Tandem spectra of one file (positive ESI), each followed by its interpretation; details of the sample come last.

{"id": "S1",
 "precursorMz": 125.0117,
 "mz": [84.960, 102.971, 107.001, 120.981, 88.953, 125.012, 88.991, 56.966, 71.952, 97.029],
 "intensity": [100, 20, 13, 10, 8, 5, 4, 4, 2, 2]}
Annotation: Reads as inorganic or metal-containing ion. Retention 0.8 min.

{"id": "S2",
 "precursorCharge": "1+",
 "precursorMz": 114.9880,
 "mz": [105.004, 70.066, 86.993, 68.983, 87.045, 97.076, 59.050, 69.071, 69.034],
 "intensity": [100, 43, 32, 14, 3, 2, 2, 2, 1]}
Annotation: Reads as magnesium adduct ion (MgC2H3O4+). Retention 0.8 min.

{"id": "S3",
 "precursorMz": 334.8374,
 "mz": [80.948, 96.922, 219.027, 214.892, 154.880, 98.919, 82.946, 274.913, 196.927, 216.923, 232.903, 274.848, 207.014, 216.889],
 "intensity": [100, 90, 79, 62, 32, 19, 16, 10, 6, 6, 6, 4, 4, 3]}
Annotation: Reads as inorganic or metal-containing ion. Retention 0.8 min.

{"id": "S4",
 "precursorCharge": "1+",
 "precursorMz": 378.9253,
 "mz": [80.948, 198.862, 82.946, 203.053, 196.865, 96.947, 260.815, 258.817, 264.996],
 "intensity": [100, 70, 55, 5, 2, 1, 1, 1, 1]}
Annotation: Reads as inorganic or metal-containing ion. Retention 0.9 min.

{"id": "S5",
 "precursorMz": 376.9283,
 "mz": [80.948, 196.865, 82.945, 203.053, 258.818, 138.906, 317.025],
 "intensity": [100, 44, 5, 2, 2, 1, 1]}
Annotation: Reads as inorganic or metal-containing ion. Retention 0.9 min.

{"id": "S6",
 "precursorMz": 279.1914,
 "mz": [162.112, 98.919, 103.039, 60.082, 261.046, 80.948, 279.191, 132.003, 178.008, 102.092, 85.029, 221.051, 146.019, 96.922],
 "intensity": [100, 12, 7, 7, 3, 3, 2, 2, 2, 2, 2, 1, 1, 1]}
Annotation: Low-mass fragments fit 103.039 C4H7O3+, 60.082 C3H10N+. No confident formula. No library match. Retention 0.9 min.

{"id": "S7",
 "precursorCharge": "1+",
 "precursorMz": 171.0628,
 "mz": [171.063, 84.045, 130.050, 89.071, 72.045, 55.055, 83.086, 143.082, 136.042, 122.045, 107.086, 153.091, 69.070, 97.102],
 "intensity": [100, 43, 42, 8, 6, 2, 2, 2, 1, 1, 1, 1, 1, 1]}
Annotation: Composition C6H12NaO4+; not identified further. This scan alone may not settle the call. Retention 1.4 min.

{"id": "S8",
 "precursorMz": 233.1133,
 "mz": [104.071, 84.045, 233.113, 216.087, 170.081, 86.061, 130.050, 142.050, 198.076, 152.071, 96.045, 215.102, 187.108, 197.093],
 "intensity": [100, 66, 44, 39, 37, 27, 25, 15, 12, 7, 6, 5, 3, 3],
 "ann": ["C4H10NO2+", "C4H6NO+", "C9H17N2O5+ (precursor)", "C9H14NO5+", "C8H12NO3+", "C4H8NO+", "C5H8NO3+", "C6H8NO3+", "C9H12NO4+", "C8H10NO2+", "C5H6NO+", "", "", ""]}
Annotation: Tentatively CC(CNC(=O)CCC(N)C(=O)O)C(=O)O (C9H16N2O5, [M+H]+). Likely class: Carboxylic acids and derivatives. Retention 1.4 min.
Ranked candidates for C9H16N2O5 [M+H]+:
  CC(CNC(=O)CCC(N)C(=O)O)C(=O)O (55%)
  gamma-Glutamyl-GABA, NC(CCC(=O)NCCCC(=O)O)C(=O)O (14%)
  none of these (31%)

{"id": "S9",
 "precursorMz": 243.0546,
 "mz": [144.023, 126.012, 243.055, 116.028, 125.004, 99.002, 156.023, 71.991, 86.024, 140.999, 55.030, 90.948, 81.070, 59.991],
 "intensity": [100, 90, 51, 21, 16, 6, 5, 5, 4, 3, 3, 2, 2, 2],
 "ann": ["C4H6N3OS+", "C4H4N3S+", "C8H11N4O3S+ (precursor)", "C3H6N3S+", "C4H3N3S+•", "C3H3N2S+", "C5H6N3OS+", "C2H2NS+", "", "", "", "", "", ""]}
Annotation: Tentatively CON=C(C(=O)NCC=O)c1csc(N)n1 (C8H10N4O3S, [M+H]+). Retention 1.5 min.
Ranked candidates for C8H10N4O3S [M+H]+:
  CON=C(C(=O)NCC=O)c1csc(N)n1 (62%)
  none of these (38%)

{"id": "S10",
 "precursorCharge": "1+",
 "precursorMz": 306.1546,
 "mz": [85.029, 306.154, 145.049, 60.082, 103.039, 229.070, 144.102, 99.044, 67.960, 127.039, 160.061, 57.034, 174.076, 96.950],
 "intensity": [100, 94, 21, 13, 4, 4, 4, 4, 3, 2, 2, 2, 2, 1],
 "ann": ["C4H5O2+", "C13H24NO7+ (precursor)", "C6H9O4+", "C3H10N+", "C4H7O3+", "", "C7H14NO2+", "", "", "", "", "", "", ""]}
Annotation: Probably CAR 6:1;O3, C13H23NO7, as [M+H]+. Retention 1.5 min.

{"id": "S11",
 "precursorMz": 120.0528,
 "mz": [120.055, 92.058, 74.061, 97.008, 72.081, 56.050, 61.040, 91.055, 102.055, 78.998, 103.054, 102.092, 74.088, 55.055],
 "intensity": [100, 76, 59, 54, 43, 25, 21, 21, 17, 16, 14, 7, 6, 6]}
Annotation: Ion formula probably C8H7O+. The selected precursor is its M+1 isotope peak. Retention 1.5 min.

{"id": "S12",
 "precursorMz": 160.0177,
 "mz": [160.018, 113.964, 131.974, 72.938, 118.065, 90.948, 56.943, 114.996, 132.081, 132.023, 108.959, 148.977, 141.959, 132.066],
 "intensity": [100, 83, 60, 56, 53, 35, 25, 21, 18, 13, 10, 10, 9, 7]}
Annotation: Reads as iron adduct ion (FeC5H12O2+). Retention 4.5 min.

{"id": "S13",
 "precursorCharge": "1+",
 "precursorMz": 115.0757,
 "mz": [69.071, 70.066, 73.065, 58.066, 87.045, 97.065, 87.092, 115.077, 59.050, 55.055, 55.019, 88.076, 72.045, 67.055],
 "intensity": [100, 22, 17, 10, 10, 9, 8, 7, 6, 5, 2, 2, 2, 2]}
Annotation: Mass differences fit C2H4 to 87.045, C2H2O to 73.065, CH2O2 to 69.071. Low-mass fragments fit 97.065 C6H9O+, 87.045 C4H7O2+, 73.065 C4H9O+, 70.066 C4H8N+, 69.071 C5H9+, 59.050 C3H7O+. Commonly read as 70.066 (proline immonium), though other structures fit. No confident formula. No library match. Retention 5.0 min.

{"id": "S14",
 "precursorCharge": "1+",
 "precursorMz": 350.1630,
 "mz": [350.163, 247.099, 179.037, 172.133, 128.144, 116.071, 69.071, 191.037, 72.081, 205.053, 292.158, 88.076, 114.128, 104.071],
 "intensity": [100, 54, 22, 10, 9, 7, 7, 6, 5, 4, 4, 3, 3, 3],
 "ann": ["C18H25ClN3O2+ (precursor)", "", "C9H8ClN2+", "C9H18NO2+", "C8H18N+", "C5H10NO2+", "C5H9+", "C10H8ClN2+", "C4H10N+", "C11H10ClN2+", "C16H23ClN3+", "C4H10NO+", "C7H16N+", "C4H10NO2+"]}
Annotation: C18H25ClN3O2+; most likely C18H24ClN3O2 as [M+H]+. No structure assigned. Likely class: Quinolines and derivatives. Retention 5.0 min.
Ranked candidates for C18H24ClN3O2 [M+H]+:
  CCN(CCCC(C)Nc1ccnc2cc(Cl)ccc12)CC(=O)O (in silico) (19%)
  none of these (81%)

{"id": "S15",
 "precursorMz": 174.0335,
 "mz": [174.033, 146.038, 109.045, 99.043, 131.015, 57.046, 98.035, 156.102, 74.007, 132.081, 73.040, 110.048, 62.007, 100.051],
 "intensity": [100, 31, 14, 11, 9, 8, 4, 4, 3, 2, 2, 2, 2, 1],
 "ann": ["C5H8N3O2S+ (precursor)", "C4H8N3OS+", "", "", "", "C2H5N2+", "C3H4N3O+", "", "C2H4NS+", "", "C2H5N2O+", "", "CH4NS+", "C3H6N3O+"]}
Annotation: C5H8N3O2S+; most likely C5H7N3O2S as [M+H]+. No structure assigned. Likely class: Thioethers. Retention 5.1 min.
Ranked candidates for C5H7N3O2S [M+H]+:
  2-methyl-3-methylsulfanyl-1H-1,2,4-triazine-5,6-dione, CSc1nc(=O)c(=O)[nH]n1C (21%)
  none of these (79%)

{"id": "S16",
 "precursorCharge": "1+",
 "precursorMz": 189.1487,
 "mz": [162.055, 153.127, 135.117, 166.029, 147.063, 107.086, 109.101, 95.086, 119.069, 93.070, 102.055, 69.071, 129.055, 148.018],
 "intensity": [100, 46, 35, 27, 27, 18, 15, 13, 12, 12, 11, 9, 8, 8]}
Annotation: C10H21O3+; most likely C10H20O3 as [M+H]+. No structure assigned. Retention 5.1 min.

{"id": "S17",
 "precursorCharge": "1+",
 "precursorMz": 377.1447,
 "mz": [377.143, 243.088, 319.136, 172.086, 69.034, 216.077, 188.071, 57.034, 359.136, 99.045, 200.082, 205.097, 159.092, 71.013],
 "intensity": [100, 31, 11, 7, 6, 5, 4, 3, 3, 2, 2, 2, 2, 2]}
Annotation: Low-mass fragments fit 159.092 C10H11N2+, 99.045 C5H7O2+, 71.013 C3H3O2+, 69.034 C4H5O+, 57.034 C3H5O+. No confident formula. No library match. Retention 5.1 min.

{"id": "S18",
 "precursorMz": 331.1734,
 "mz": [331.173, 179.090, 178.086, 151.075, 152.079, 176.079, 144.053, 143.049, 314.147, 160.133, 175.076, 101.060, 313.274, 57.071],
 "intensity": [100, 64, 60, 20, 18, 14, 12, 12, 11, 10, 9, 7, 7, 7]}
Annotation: Composition C19H24NO4+; not identified further. The selected precursor is its M+1 isotope peak. Retention 5.2 min.

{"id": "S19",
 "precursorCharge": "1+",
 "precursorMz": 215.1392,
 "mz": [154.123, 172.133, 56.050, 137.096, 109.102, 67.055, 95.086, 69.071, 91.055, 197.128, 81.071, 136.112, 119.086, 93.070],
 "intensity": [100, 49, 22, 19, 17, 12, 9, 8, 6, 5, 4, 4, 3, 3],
 "ann": ["C9H16NO+", "C9H18NO2+", "C3H6N+", "C9H13O+", "C8H13+", "C5H7+", "C7H11+", "C5H9+", "C7H7+", "C10H17N2O2+", "", "", "", ""]}
Annotation: Likely Dethiobiotin, CC1NC(=O)NC1CCCCCC(=O)O (C10H18N2O3, [M+H]+). Retention 5.3 min.
Ranked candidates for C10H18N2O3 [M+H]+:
  Dethiobiotin, CC1NC(=O)NC1CCCCCC(=O)O (78%)
  none of these (22%)

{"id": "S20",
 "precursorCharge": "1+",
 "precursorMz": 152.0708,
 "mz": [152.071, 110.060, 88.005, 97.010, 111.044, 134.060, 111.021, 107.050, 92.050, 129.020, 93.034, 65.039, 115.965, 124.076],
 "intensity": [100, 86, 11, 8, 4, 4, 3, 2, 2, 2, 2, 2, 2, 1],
 "ann": ["C8H10NO2+ (precursor)", "C6H8NO+", "", "", "C6H7O2+", "C8H8NO+", "", "", "", "", "", "", "", ""]}
Annotation: Likely Acetaminophen, CC(=O)Nc1ccc(O)cc1 (C8H9NO2, [M+H]+). Likely class: Phenols. Retention 5.3 min.
Ranked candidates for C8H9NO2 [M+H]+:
  Acetaminophen, CC(=O)Nc1ccc(O)cc1 (88%)
  none of these (12%)

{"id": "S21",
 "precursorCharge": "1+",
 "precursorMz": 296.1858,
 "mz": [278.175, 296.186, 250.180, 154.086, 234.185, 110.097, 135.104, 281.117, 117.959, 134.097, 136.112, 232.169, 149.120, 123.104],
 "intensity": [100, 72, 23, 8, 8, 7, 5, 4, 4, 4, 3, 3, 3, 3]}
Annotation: Composition C16H26NO4+; not identified further. Retention 5.4 min.

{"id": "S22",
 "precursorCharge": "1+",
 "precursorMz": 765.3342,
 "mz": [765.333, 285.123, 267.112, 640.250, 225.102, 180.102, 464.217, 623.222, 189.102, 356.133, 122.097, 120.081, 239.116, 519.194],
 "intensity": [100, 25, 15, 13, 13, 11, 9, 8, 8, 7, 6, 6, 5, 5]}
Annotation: Low-mass fragments fit 122.097 C8H12N+, 120.081 C8H10N+. Commonly read as 120.081 (phenylalanine immonium), though other structures fit. No confident formula. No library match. Retention 5.4 min.

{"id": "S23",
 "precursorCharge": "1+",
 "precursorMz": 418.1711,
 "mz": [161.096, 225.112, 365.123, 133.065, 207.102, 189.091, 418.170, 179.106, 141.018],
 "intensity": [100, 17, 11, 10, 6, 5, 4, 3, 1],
 "ann": ["C11H13O+", "C12H17O4+", "", "C9H9O+", "C12H15O3+", "", "C18H28NO10+ (precursor)", "", ""]}
Annotation: C18H28NO10+; most likely C18H24O10 as [M+NH4]+. No structure assigned. Retention 5.4 min.

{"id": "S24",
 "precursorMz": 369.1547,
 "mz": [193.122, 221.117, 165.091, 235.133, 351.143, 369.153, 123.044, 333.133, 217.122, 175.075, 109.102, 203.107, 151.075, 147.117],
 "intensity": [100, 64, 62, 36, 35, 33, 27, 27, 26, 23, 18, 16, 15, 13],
 "ann": ["C12H17O2+", "C13H17O3+", "C10H13O2+", "", "", "C18H25O8+ (precursor)", "C7H7O2+", "", "C14H17O2+", "C11H11O2+", "C8H13+", "C13H15O2+", "C9H11O2+", "C11H15+"]}
Annotation: Ion formula probably C18H25O8+. Retention 5.4 min.

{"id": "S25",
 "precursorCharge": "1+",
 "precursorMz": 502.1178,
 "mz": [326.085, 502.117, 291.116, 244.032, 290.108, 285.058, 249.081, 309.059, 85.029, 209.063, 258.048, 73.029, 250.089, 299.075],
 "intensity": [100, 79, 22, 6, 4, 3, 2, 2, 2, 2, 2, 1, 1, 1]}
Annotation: Tentatively Cc1n2c(c[n+]1C1OC(C(=O)[O-])C(O)C(O)C1O)CN=C(c1ccccc1F)c1cc(Cl)ccc1-2 (C24H21ClFN3O6, [M+H]+). Likely class: Benzodiazepines. Retention 5.5 min.
Ranked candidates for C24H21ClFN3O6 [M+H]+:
  Cc1n2c(c[n+]1C1OC(C(=O)[O-])C(O)C(O)C1O)CN=C(c1ccccc1F)c1cc(Cl)ccc1-2 (65%)
  none of these (35%)

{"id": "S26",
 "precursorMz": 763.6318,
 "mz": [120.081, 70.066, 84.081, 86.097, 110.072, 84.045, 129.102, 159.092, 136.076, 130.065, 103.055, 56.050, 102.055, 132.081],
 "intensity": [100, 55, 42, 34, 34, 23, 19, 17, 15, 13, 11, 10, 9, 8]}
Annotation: Low-mass fragments fit 136.076 C8H10NO+, 132.081 C9H10N+, 130.065 C9H8N+, 129.102 C6H13N2O+, 120.081 C8H10N+, 110.072 C5H8N3+, 103.055 C8H7+, 102.055 C4H8NO2+, 86.097 C5H12N+, 84.081 C5H10N+, 84.045 C4H6NO+, 70.066 C4H8N+. Commonly read as 120.081 (phenylalanine immonium), 110.072 (histidine immonium), 86.097 (leucine or isoleucine immonium), though other structures fit. No confident formula. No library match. Retention 5.5 min.

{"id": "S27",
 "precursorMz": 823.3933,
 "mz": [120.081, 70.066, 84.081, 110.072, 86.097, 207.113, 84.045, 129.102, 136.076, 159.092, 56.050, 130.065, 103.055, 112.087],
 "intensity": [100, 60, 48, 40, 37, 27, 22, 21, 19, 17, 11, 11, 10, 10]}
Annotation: Low-mass fragments fit 159.092 C10H11N2+, 136.076 C8H10NO+, 130.065 C9H8N+, 129.102 C6H13N2O+, 120.081 C8H10N+, 112.087 C5H10N3+, 110.072 C5H8N3+, 103.055 C8H7+, 86.097 C5H12N+, 84.081 C5H10N+, 84.045 C4H6NO+, 70.066 C4H8N+. Commonly read as 159.092 (tryptophan immonium), 136.076 (tyrosine immonium), 120.081 (phenylalanine immonium), though other structures fit. No confident formula. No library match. Retention 5.7 min.

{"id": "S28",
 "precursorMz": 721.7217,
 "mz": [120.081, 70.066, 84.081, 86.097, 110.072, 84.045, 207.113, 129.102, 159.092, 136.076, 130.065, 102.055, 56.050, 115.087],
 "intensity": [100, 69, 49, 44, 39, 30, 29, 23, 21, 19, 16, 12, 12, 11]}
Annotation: Low-mass fragments fit 136.076 C8H10NO+, 130.065 C9H8N+, 129.102 C6H13N2O+, 120.081 C8H10N+, 115.087 C5H11N2O+, 110.072 C5H8N3+, 102.055 C4H8NO2+, 86.097 C5H12N+, 84.081 C5H10N+, 84.045 C4H6NO+, 70.066 C4H8N+. Commonly read as 136.076 (tyrosine immonium), 130.065 (indole methylene), 120.081 (phenylalanine immonium), though other structures fit. No confident formula. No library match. Retention 5.7 min.

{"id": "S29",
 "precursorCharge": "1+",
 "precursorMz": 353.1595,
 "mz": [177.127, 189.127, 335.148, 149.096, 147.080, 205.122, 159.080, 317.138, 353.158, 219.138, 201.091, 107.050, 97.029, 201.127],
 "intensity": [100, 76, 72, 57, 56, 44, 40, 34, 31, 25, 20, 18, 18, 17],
 "ann": ["C12H17O+", "C13H17O+", "", "C10H13O+", "C10H11O+", "C13H17O2+", "C11H11O+", "C18H21O5+", "C18H25O7+ (precursor)", "C14H19O2+", "C13H13O2+", "C7H7O+", "C5H5O2+", "C14H17O+"]}
Annotation: Ion formula probably C18H25O7+. Retention 5.7 min.

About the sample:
Organism or sample type: Homo sapiens
Study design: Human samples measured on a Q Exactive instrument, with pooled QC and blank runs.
Method: Q Exactive
Dataset: data grenoble-08-06-2020-blabla
